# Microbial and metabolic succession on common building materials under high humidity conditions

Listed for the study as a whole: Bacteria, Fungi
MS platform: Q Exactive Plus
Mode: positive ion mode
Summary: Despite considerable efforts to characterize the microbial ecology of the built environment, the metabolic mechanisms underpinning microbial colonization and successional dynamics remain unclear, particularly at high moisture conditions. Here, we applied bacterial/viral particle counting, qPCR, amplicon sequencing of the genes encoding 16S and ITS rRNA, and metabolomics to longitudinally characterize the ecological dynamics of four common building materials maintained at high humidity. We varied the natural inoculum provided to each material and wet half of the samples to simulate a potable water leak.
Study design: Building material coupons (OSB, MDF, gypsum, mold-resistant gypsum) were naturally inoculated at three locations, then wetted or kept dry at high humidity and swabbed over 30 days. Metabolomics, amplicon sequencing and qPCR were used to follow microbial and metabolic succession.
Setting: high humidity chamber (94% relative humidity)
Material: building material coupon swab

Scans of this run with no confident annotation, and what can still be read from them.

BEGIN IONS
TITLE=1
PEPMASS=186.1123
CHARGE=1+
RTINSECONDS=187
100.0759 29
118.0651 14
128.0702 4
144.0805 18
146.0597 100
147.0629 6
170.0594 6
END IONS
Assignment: By mass alone: 100.0759 C5H10NO+.

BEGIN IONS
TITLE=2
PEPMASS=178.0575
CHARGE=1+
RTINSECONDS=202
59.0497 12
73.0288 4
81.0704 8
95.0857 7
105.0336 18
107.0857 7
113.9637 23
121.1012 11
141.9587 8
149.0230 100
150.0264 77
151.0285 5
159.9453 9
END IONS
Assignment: Precursor loses C2H4 to 150.0264. By mass alone: 59.0497 C3H7O+.

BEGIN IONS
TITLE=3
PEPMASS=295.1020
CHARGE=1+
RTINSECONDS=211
73.0475 4
115.0389 14 C5H7O3+
129.0185 12 C5H5O4+
133.0493 6 C5H9O4+
136.0758 25
149.0235 4
157.0493 100 C7H9O4+
158.0528 12
225.0428 4
226.9399 4
END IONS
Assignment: Best ion formula, uncertain: C11H19O9+.

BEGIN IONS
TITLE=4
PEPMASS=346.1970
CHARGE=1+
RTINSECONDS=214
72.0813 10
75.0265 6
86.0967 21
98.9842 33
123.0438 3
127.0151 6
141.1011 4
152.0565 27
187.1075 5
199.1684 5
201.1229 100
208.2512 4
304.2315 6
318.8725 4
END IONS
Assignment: The ion is C18H29NNaO4+. This ion alone may not settle the call. Much of the strong signal is not assigned to this ion.

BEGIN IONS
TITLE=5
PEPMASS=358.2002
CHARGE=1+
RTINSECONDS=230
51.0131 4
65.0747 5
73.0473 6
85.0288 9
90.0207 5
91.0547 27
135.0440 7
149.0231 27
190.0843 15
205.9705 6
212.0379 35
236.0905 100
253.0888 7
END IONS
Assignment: By mass alone: 91.0547 C7H7+, 85.0288 C4H5O2+. Often a marker: 91.0547 (benzyl or tropylium); isomers are possible.

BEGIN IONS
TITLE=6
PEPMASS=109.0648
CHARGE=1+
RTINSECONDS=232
65.0391 1 C5H5+ (loss of C2H4O)
67.0548 22 C5H7+ (loss of C2H2O)
72.9376 29
79.0546 6 C6H7+ (loss of CH2O)
81.0339 6 C5H5O+ (loss of C2H4)
81.0703 25 C6H9+ (loss of CO)
87.0042 3
88.0044 3
90.9480 9
91.0545 12 C7H7+ (loss of H2O)
94.0416 15 C6H6O+•
107.0490 9
109.0648 100 C7H9O+ precursor
END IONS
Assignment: The ion is C7H9O+.

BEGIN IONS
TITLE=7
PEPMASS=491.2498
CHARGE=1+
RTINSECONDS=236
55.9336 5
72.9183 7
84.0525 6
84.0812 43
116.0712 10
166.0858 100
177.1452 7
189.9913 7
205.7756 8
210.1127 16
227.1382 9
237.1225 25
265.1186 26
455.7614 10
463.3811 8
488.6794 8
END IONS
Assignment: By mass alone: 116.0712 C5H10NO2+, 84.0812 C5H10N+. Often a marker: 84.0812 (lysine or pipecolate immonium); isomers are possible.

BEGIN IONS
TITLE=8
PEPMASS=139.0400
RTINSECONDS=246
55.0548 4 C4H7+ (loss of C3O3)
67.0548 5 C5H7+ (loss of C2O3)
68.9976 15 C3HO2+ (loss of C4H6O)
69.0341 8 C4H5O+ (loss of C3H2O2)
69.0704 28
79.0548 14
81.0703 15
83.0495 66 C5H7O+ (loss of C2O2)
83.0859 5
84.9600 7
93.0701 42
95.0494 5 C6H7O+ (loss of CO2)
95.0857 13
97.0650 13
111.0078 5 C5H3O3+ (loss of C2H4)
111.0443 4 C6H7O2+ (loss of CO)
121.0283 100 C7H5O2+ (loss of H2O)
121.1011 33
122.0319 6
139.0388 13 C7H7O3+ precursor
END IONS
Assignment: C7H7O3+; most likely C7H6O3 as [M+H]+. No structure assigned.
